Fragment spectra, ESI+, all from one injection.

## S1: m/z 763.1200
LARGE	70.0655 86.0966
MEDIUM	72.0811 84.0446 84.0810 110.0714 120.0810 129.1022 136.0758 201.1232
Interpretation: Small ions: 136.0758 C8H10NO+, 129.1022 C6H13N2O+, 120.0810 C8H10N+, 110.0714 C5H8N3+, 86.0966 C5H12N+, 84.0810 C5H10N+, 84.0446 C4H6NO+, 72.0811 C4H10N+, 70.0655 C4H8N+. Often a marker: 136.0758 (tyrosine immonium), 120.0810 (phenylalanine immonium), 110.0714 (histidine immonium); isomers are possible. Formula: undetermined. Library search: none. Retention 4.6 min.

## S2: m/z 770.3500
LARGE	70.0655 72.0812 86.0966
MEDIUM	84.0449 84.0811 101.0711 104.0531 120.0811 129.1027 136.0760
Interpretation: Small ions: 136.0760 C8H10NO+, 129.1027 C6H13N2O+, 120.0811 C8H10N+, 101.0711 C4H9N2O+, 86.0966 C5H12N+, 84.0811 C5H10N+, 84.0449 C4H6NO+, 72.0812 C4H10N+, 70.0655 C4H8N+. Often a marker: 136.0760 (tyrosine immonium), 120.0811 (phenylalanine immonium), 86.0966 (leucine or isoleucine immonium); isomers are possible. Formula: undetermined. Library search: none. Retention 3.4 min.

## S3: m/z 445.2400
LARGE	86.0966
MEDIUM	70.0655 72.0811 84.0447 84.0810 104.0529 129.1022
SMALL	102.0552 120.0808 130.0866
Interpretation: Small ions: 130.0866 C6H12NO2+, 129.1022 C6H13N2O+, 120.0808 C8H10N+, 102.0552 C4H8NO2+, 86.0966 C5H12N+, 84.0810 C5H10N+, 84.0447 C4H6NO+, 72.0811 C4H10N+, 70.0655 C4H8N+. Often a marker: 86.0966 (leucine or isoleucine immonium), 84.0810 (lysine or pipecolate immonium), 84.0447 (glutamate or glutamine fragment); isomers are possible. Formula: undetermined. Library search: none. Retention 2.5 min.

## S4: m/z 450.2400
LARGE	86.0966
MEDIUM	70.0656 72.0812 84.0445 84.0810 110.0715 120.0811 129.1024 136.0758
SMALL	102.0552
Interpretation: Small ions: 136.0758 C8H10NO+, 129.1024 C6H13N2O+, 120.0811 C8H10N+, 110.0715 C5H8N3+, 102.0552 C4H8NO2+, 86.0966 C5H12N+, 84.0810 C5H10N+, 84.0445 C4H6NO+, 72.0812 C4H10N+, 70.0656 C4H8N+. Often a marker: 136.0758 (tyrosine immonium), 120.0811 (phenylalanine immonium), 110.0715 (histidine immonium); isomers are possible. Formula: undetermined. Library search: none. Retention 2.5 min.

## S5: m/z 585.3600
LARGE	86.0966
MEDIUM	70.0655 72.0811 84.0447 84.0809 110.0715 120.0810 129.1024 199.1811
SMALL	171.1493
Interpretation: Small ions: 171.1493 C9H19N2O+, 129.1024 C6H13N2O+, 120.0810 C8H10N+, 110.0715 C5H8N3+, 86.0966 C5H12N+, 84.0809 C5H10N+, 84.0447 C4H6NO+, 72.0811 C4H10N+, 70.0655 C4H8N+. Often a marker: 120.0810 (phenylalanine immonium), 110.0715 (histidine immonium), 86.0966 (leucine or isoleucine immonium); isomers are possible. Formula candidates: C26H53N2O12+ (score 0.20, explains 91%); C27H49N6O8+ (score 0.16, explains 98%). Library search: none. Retention 3.6 min.

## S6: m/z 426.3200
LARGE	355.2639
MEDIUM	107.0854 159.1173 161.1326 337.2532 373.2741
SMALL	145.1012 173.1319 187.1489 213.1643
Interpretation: Likely Muricholic acid, CC(CCC(=O)O)C1CCC2C3C(O)C(O)C4CC(O)CCC4(C)C3CCC12C (C24H40O5, [M+NH4]+). Confidence 0.72. Retention 4.4 min.
Ranked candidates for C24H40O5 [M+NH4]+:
  Muricholic acid, CC(CCC(=O)O)C1CCC2C3C(O)C(O)C4CC(O)CCC4(C)C3CCC12C (0.72)
  CC(CCC(=O)O)C1CCC2C3C(O)CC4CC(O)CCC4(C)C3C(O)CC12C (0.05)
  none of these (0.23)
Fragment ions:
  373.2741 C24H37O3+ (2 H2O + NH3 lost)
  355.2639 C24H35O2+ (H9NO3 lost)
  337.2532 C24H33O+ (H11NO4 lost)
  213.1643 C16H21+
  187.1489 C14H19+
  173.1319 C13H17+
  161.1326 C12H17+
  159.1173 C12H15+
  145.1012 C11H13+
  107.0854 C8H11+

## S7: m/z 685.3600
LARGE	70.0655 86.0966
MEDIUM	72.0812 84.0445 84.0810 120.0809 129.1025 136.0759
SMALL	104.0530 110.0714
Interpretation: Small ions: 136.0759 C8H10NO+, 129.1025 C6H13N2O+, 120.0809 C8H10N+, 110.0714 C5H8N3+, 86.0966 C5H12N+, 84.0810 C5H10N+, 84.0445 C4H6NO+, 72.0812 C4H10N+, 70.0655 C4H8N+. Often a marker: 136.0759 (tyrosine immonium), 120.0809 (phenylalanine immonium), 86.0966 (leucine or isoleucine immonium); isomers are possible. Formula: undetermined. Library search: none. Retention 3.8 min.

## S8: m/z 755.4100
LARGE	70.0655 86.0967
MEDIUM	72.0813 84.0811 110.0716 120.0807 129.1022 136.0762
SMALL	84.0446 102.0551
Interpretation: Small ions: 136.0762 C8H10NO+, 129.1022 C6H13N2O+, 120.0807 C8H10N+, 110.0716 C5H8N3+, 102.0551 C4H8NO2+, 86.0967 C5H12N+, 84.0811 C5H10N+, 84.0446 C4H6NO+, 72.0813 C4H10N+, 70.0655 C4H8N+. Often a marker: 136.0762 (tyrosine immonium), 120.0807 (phenylalanine immonium), 110.0716 (histidine immonium); isomers are possible. Formula: undetermined. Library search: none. Retention 3.6 min.

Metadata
Sample origin: Mus musculus
Instrument: Q Exactive
Study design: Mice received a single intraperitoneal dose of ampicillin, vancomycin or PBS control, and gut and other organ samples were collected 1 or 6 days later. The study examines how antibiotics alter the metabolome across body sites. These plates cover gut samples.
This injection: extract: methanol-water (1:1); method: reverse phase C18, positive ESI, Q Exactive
Title: ABX 3D Mouse Plates 1-16
